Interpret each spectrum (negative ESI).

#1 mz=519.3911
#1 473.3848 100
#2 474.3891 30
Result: Best ion formula, uncertain: C28H55O8-. Confidence 0.72. Retention time: 544 s.
Annotated peaks: 473.3848 C27H53O6- (loss of CH2O2)

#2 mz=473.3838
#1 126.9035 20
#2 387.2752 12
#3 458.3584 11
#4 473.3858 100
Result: Best ion formula, uncertain: C27H53O6-. This ion alone may not settle the call. Retention time: 538 s.

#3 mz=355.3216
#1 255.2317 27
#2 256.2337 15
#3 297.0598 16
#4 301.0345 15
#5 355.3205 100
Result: Composition C22H43O3-; not identified further. This scan alone may not settle the call. Retention time: 541 s.

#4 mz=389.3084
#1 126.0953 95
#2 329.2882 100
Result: Composition C25H41O3-; not identified further. This scan alone may not settle the call. Retention time: 542 s.

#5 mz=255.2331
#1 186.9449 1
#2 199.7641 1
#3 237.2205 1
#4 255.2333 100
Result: Composition C16H31O2-; not identified further. This scan alone may not settle the call. Retention time: 534 s.

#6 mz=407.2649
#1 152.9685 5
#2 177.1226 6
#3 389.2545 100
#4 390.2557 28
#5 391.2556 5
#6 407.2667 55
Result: Composition C20H39O8-; not identified further. This scan alone may not settle the call. Confidence 0.91. Retention time: 541 s.
Annotated peaks: 407.2667 C20H39O8- (precursor); 389.2545 C20H37O7- (loss of H2O); 152.9685 C2HO8-

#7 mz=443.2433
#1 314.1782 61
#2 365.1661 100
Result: Composition C26H35O6-; not identified further. This scan alone may not settle the call. Much of the strong signal is not assigned to this ion. Retention time: 542 s.

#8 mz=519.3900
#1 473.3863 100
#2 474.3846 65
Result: Best ion formula, uncertain: C28H55O8-. Confidence 0.72. Retention time: 543 s.
Annotated peaks: 473.3863 C27H53O6- (loss of CH2O2)

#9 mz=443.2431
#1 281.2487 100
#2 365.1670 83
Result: Composition C26H35O6-; not identified further. This scan alone may not settle the call. Retention time: 544 s.

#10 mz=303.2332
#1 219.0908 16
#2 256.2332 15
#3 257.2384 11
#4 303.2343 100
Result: Best ion formula, uncertain: C20H31O2-. This scan alone may not settle the call. Retention time: 544 s.

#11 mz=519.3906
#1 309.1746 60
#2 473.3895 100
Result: Composition C28H55O8-; not identified further. This scan alone may not settle the call. Retention time: 527 s.

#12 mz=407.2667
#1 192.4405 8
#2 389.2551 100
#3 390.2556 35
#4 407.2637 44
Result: Best ion formula, uncertain: C20H39O8-. This scan alone may not settle the call. Confidence 0.79. Retention time: 535 s.
Annotated peaks: 407.2637 C20H39O8- (precursor); 389.2551 C20H37O7- (loss of H2O)

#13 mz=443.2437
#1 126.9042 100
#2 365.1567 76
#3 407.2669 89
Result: Composition C26H35O6-; not identified further. This scan alone may not settle the call. Much of the strong signal is not assigned to this ion. Retention time: 534 s.

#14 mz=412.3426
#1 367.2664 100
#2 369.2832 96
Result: Best ion formula, uncertain: C24H46NO4-. This ion alone may not settle the call. Much of the strong signal is not assigned to this ion. Retention time: 526 s.

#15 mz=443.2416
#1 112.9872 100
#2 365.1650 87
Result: Best ion formula, uncertain: C24H40ClO3S-. This ion alone may not settle the call. Much of the strong signal is not assigned to this ion. Retention time: 533 s.

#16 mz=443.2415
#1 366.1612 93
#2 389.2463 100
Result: Best ion formula, uncertain: C20H40ClO8-. This ion alone may not settle the call. Much of the strong signal is not assigned to this ion. Retention time: 528 s.

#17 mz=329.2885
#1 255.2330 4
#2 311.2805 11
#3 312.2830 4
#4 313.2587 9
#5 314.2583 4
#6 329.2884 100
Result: Best ion formula, uncertain: C20H41OS-. This scan alone may not settle the call. Retention time: 536 s.

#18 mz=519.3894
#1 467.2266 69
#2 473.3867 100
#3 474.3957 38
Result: Best ion formula, uncertain: C28H55O8-. Retention time: 539 s.

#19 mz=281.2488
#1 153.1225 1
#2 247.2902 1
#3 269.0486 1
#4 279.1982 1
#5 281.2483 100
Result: Composition C18H33O2-; not identified further. Retention time: 547 s.

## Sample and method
Source: Asparagopsis taxiformis
Acquired on: Bruker timsTOF
Run details: time: Winter; sampling year: 2021; material: gametophyte thalli; fractiontype: D'
Dataset: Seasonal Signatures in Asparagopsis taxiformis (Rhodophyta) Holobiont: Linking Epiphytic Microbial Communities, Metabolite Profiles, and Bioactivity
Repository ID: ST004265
